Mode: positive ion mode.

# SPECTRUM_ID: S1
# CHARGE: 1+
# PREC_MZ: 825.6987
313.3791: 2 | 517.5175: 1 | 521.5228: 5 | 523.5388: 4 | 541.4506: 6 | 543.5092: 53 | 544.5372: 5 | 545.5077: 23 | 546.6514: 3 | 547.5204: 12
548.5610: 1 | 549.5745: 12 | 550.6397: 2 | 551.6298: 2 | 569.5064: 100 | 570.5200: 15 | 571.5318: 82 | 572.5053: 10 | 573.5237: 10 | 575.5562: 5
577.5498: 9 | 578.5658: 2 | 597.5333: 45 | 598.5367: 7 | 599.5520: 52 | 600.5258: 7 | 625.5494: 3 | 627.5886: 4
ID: Composition C51H94NaO6+; not identified further. A better scan would help confirm this. Retention 27.5 min.

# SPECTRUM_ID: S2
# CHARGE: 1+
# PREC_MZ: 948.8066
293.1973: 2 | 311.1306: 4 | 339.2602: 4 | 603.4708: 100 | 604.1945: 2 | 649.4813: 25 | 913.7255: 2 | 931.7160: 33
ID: Composition C61H106NO6+; not identified further. A better scan would help confirm this. Some main peaks are unassigned, so the spectrum may be mixed. Retention 27.5 min.

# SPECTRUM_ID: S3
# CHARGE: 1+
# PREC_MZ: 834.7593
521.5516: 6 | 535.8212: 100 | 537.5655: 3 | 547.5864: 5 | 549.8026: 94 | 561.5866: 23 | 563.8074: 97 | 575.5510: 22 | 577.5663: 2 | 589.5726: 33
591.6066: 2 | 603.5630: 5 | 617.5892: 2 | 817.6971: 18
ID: Best ion formula, uncertain: C52H100NO6+. Some main peaks are unassigned, so the spectrum may be mixed. Retention 27.5 min.

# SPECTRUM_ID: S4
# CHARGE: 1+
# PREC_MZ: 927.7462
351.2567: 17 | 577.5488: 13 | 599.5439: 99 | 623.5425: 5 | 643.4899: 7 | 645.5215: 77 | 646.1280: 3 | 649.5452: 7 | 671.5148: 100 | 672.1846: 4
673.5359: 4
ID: Composition C59H100NaO6+; not identified further. A better scan would help confirm this. Retention 27.6 min.

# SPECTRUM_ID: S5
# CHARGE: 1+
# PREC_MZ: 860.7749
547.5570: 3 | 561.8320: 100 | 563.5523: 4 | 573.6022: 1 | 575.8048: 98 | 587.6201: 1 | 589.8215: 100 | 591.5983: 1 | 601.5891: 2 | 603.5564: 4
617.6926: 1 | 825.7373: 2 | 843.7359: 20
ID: Best ion formula, uncertain: C54H102NO6+. A better scan would help confirm this. Some main peaks are unassigned, so the spectrum may be mixed. Retention 27.6 min.

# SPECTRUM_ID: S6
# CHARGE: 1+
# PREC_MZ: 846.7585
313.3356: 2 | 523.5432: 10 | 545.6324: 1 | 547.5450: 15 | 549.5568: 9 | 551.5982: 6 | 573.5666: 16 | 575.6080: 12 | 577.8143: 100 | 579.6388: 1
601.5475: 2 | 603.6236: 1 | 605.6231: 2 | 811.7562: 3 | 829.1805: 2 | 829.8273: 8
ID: Best ion formula, uncertain: C53H100NO6+. Some main peaks are unassigned, so the spectrum may be mixed. Retention 27.7 min.

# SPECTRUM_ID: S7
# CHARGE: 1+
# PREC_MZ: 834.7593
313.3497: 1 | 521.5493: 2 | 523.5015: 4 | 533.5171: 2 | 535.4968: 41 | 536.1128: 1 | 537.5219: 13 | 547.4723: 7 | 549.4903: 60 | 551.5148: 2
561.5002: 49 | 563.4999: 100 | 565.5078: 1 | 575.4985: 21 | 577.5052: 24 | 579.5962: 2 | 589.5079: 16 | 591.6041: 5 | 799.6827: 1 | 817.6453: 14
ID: Composition C52H100NO6+; not identified further. Retention 27.7 min.

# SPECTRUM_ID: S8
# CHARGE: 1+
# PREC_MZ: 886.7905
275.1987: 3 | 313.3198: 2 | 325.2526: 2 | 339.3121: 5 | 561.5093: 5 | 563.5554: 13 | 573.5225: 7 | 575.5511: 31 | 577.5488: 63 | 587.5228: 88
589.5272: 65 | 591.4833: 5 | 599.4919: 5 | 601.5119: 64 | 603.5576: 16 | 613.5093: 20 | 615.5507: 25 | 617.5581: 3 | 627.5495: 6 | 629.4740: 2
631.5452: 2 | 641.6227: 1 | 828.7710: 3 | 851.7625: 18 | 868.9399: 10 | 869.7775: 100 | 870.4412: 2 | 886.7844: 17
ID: Best ion formula, uncertain: C56H104NO6+. Retention 27.7 min.

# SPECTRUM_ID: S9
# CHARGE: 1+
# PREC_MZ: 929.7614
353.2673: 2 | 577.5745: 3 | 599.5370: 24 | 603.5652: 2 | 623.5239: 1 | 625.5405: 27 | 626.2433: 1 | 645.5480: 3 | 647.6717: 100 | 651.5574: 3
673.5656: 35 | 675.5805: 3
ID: Composition C59H102NaO6+; not identified further. A better scan would help confirm this. Retention 27.7 min.

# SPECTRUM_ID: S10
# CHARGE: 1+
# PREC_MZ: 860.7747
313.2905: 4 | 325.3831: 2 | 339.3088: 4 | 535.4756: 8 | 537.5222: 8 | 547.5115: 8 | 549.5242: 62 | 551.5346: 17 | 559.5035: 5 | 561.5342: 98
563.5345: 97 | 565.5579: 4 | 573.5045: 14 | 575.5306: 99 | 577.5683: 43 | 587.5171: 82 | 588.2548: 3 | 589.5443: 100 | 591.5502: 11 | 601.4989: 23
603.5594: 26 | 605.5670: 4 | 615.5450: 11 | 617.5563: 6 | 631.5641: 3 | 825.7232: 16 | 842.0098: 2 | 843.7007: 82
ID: Best ion formula, uncertain: C54H102NO6+. Retention 27.7 min.

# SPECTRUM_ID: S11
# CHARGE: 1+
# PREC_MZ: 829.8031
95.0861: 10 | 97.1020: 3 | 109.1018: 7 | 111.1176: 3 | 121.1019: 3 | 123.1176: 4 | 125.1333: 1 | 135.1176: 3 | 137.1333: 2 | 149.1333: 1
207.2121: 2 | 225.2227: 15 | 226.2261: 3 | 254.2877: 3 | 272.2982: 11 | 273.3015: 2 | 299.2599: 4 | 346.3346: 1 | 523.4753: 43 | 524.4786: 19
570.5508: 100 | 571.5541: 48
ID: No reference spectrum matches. Formula: undetermined. Fragments with one fitting formula: 109.1018 C8H13+, 95.0861 C7H11+. Retention 27.7 min.

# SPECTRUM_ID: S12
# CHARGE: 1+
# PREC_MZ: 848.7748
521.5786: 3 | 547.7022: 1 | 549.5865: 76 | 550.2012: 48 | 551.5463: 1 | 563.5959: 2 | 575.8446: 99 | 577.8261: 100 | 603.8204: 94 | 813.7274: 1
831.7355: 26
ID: Best ion formula, uncertain: C53H102NO6+. Some main peaks are unassigned, so the spectrum may be mixed. Retention 27.8 min.

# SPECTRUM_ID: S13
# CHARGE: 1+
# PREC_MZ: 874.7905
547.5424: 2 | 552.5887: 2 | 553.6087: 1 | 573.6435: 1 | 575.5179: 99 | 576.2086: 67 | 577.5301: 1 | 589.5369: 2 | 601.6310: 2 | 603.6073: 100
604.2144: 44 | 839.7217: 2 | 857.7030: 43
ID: Best ion formula, uncertain: C55H104NO6+. Some main peaks are unassigned, so the spectrum may be mixed. Retention 27.8 min.

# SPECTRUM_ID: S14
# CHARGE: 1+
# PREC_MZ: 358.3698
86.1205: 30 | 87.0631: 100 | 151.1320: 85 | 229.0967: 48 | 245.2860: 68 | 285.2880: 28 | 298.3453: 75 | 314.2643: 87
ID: Best ion formula, uncertain: C22H48NO2+. Retention 27.8 min.

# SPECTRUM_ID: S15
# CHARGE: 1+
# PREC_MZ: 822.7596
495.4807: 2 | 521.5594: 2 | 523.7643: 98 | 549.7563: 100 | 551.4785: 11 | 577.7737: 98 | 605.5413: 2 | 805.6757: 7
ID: Composition C51H100NO6+; not identified further. A better scan would help confirm this. Some main peaks are unassigned, so the spectrum may be mixed. Retention 27.8 min.

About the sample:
Sample origin: Homo sapiens
MS platform: LTQ Orbitrap Velos
Sample: time: 48 h; strain: HEK293T; material: cells
Data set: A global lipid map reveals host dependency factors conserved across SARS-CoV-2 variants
